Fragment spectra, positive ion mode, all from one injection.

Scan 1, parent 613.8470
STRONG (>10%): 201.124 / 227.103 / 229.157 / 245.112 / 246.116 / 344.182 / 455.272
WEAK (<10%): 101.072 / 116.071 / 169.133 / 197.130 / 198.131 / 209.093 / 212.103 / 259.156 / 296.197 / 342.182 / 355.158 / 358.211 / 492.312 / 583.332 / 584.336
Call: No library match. No formula scored well. Small ions: 116.071 C5H10NO2+, 101.072 C4H9N2O+. Eluted at 4.1 min.

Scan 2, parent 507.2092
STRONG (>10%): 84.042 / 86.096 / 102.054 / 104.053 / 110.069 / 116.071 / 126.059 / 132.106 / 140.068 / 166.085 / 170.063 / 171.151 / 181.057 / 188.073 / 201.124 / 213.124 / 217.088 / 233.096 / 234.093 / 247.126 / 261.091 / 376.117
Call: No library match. No formula scored well. Small ions: 116.071 C5H10NO2+, 102.054 C4H8NO2+, 86.096 C5H12N+. Eluted at 2.8 min.

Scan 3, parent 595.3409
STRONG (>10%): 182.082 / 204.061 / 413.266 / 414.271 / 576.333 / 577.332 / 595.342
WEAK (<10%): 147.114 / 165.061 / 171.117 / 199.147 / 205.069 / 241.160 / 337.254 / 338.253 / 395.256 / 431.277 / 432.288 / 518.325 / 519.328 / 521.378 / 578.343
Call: Tentatively Tyr-CA, CC(CCC(=O)NC(Cc1ccc(O)cc1)C(=O)O)C1CCC2C3C(O)CC4CC(O)CCC4(C)C3CC(O)C12C or a related isomer (C33H49NO7, [M+Na]+). What was isolated is the M+1 isotope of that ion. Confidence 0.54. Eluted at 5.0 min.

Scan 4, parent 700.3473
STRONG (>10%): 230.113 / 231.120 / 243.108 / 244.127 / 259.093 / 314.171 / 329.177 / 332.143 / 372.176 / 373.189 / 426.229 / 428.201 / 697.331 / 698.352
WEAK (<10%): 102.054 [C4H8NO2+] / 129.068 [C10H9+] / 133.064 [C9H9O+] / 213.122 [C10H17N2O3+] / 241.083 / 244.093 / 312.192 / 471.237
Call: Best ion formula, uncertain: C30H50N7O12+. This ion alone may not settle the call. Confidence 0.71. Eluted at 2.8 min.

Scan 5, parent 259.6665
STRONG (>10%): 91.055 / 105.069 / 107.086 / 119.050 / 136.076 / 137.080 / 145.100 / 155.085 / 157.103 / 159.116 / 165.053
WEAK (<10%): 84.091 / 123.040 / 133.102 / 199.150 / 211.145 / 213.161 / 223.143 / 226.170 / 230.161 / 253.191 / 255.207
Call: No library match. No formula scored well. Eluted at 5.0 min.

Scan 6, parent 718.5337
STRONG (>10%): 95.084 [C7H11+] / 123.118 [C9H15+] / 132.102 [C6H14NO2+] / 190.901 / 195.004 [C5H8O6P+] / 198.972 / 313.269 / 549.486 [C35H65O4+ loss of C4H12NO4P] / 577.518 [C37H69O4+ loss of C2H8NO4P] / 578.525 [C33H73NO4P+ loss of C6H4O4] / 579.535 [C37H71O4+ loss of C2H6NO4P]
WEAK (<10%): 97.103 / 109.101 [C8H13+] / 135.116 [C10H15+] / 138.137 / 151.120 / 229.156 [C16H21O+] / 239.234 [C16H31O+] / 308.291 [C20H38NO+] / 339.285 / 575.508 [C37H67O4+ loss of C2H10NO4P] / 714.521
Call: Probably PE 34:1, C39H76NO8P, as [M+H]+. Confidence 0.74. Eluted at 10.3 min.

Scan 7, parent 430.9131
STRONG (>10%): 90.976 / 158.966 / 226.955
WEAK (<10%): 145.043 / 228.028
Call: Reads as inorganic or metal-containing ion. Confidence 0.80. Eluted at 13.2 min.

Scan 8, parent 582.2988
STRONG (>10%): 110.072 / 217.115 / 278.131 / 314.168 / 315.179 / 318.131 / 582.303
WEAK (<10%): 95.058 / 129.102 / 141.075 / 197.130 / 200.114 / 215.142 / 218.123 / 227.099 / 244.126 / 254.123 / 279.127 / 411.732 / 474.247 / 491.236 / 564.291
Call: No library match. No formula scored well. Eluted at 2.5 min.

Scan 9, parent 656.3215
STRONG (>10%): 133.061 [C4H9N2O3+] / 157.100 [C12H13+] / 167.119 [C9H15N2O+] / 171.113 [C8H15N2O2+] / 185.092 [C8H13N2O3+] / 185.160 / 203.101 [C8H15N2O4+] / 213.167 / 227.108 / 244.094 / 246.148 / 332.148 / 393.177 / 411.191 [C18H27N4O7+] / 412.191 / 472.235 / 473.236 / 496.273 / 524.267 / 525.276 / 569.289 [C25H41N6O9+ loss of C3H5NO2] / 656.330 [precursor]
Call: Ion C28H46N7O11+, likely [M+H]+ of C28H45N7O11; structure open. A better scan would help confirm this. Confidence 0.79. Eluted at 2.4 min.
Possible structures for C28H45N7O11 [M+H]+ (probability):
CCC(C)C(NC(=O)C(CCC(=O)O)NC(=O)C1CCCN1C(=O)C1CCCN1C(=O)C(N)CO)C(=O)NC(CC(N)=O)C(=O)O (20%)
not listed (80%)

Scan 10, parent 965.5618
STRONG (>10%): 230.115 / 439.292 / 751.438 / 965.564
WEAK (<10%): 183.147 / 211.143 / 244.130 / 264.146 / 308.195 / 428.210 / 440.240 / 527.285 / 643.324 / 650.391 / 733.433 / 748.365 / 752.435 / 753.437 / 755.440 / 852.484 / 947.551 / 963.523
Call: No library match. No formula scored well. Neutral losses: H2O to 947.551. Eluted at 3.4 min.

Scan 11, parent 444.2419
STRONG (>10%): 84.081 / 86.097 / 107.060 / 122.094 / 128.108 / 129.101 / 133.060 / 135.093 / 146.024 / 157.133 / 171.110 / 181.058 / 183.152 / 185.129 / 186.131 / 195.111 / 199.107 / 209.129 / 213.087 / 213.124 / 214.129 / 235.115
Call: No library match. No formula scored well. Small ions: 86.097 C5H12N+, 84.081 C5H10N+. Eluted at 2.7 min.

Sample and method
Instrument: maXis
Sample metadata: setting: bioreactor; treatment: Tyrosocholic acid; time: 24 h
Data set: Bile Acid Bioreactor Samples
MassIVE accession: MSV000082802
